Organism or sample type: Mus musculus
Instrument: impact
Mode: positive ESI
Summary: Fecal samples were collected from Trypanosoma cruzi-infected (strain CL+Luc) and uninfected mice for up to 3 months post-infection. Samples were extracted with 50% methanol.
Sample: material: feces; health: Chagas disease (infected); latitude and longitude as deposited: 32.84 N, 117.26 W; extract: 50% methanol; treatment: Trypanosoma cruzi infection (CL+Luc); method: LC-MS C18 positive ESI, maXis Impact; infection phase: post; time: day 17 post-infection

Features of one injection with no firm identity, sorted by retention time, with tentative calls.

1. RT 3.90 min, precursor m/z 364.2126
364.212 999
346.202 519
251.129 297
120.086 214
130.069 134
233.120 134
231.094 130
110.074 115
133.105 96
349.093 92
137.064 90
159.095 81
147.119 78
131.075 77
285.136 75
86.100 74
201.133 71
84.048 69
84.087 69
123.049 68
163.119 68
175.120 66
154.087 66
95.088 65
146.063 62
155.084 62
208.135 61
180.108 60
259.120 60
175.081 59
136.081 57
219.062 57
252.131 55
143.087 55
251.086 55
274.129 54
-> Neutral losses: H2O to 346.202.

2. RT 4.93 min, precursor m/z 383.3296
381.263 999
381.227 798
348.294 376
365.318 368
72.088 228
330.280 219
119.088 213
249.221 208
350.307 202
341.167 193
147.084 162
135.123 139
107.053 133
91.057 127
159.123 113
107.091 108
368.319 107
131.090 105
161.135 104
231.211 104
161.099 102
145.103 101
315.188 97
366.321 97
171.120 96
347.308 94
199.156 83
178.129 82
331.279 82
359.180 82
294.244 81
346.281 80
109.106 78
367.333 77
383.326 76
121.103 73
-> C22H43N2O3+; most likely C22H42N2O3 as [M+H]+. No structure assigned. Much of the strong signal is not assigned to this ion.

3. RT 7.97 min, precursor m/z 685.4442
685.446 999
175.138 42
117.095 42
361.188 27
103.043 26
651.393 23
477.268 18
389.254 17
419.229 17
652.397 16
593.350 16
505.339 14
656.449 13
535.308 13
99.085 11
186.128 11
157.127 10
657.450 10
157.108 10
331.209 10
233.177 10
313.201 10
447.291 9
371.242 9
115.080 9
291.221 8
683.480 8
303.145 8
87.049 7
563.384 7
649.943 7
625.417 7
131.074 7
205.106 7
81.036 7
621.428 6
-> Neutral losses: CO to 657.450, CH2O2 + H2O to 621.428.

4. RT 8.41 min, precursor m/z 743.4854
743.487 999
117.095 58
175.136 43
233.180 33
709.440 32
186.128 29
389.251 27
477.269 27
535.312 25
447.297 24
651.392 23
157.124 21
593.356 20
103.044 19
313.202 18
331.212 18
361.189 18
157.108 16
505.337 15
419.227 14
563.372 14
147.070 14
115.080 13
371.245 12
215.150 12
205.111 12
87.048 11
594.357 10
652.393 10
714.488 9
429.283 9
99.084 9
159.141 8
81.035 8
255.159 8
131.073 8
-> Unassigned.
